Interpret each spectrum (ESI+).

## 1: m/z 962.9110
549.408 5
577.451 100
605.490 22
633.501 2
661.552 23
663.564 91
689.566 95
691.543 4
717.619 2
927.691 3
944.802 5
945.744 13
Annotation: Best ion formula, uncertain: C61H120NO6+. Some main peaks are unassigned, so the spectrum may be mixed. Retention 29.8 min.

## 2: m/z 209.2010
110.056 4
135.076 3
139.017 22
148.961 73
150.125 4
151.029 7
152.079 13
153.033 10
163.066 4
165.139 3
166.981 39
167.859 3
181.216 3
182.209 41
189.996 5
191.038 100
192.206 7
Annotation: Ion formula C13H25N2+; adduct and structure open. A better scan would help confirm this. Some main peaks are unassigned, so the spectrum may be mixed. Retention 29.9 min.

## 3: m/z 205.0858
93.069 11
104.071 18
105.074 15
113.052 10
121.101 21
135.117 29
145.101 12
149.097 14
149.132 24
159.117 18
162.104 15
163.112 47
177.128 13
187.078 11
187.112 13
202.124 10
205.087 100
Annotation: Best ion formula, uncertain: C12H13O3+. A better scan would help confirm this. Retention 29.6 min.

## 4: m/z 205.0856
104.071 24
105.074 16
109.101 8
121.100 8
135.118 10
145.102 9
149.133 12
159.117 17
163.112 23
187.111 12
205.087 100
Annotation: Best ion formula, uncertain: C12H13O3+. A better scan would help confirm this. Retention 29.8 min.

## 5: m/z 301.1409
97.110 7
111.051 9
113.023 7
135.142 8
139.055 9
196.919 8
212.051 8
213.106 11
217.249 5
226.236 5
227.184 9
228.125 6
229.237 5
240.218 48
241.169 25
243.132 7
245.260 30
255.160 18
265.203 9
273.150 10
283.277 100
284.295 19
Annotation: Peaks explained: 139.055 C11H7+, 113.023 C5H5O3+. Best ion formula, uncertain: C16H22NaO4+. Some main peaks are unassigned, so the spectrum may be mixed. Retention 29.6 min.

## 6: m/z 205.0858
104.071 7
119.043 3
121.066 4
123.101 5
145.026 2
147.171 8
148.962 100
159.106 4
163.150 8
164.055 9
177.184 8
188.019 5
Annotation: Best ion formula, uncertain: C12H13O3+. A better scan would help confirm this. Some main peaks are unassigned, so the spectrum may be mixed. Retention 29.6 min.

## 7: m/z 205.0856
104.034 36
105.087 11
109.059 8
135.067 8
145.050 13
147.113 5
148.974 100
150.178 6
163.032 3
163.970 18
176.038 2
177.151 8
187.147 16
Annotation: Best ion formula, uncertain: C12H13O3+. A better scan would help confirm this. Some main peaks are unassigned, so the spectrum may be mixed. Retention 29.8 min.

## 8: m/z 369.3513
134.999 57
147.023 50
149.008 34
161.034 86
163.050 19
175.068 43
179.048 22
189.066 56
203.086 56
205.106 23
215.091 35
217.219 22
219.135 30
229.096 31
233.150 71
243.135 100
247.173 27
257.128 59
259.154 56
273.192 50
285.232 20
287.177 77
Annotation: Ion formula C27H45+; adduct and structure open. A better scan would help confirm this. Some main peaks are unassigned, so the spectrum may be mixed. Retention 29.7 min.

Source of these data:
Source: Homo sapiens
Mass spectrometer: LTQ Velos ETD
Material: blood plasma
Clinical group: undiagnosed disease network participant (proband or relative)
Method: LC-MS/MS lipidomics positive mode
Data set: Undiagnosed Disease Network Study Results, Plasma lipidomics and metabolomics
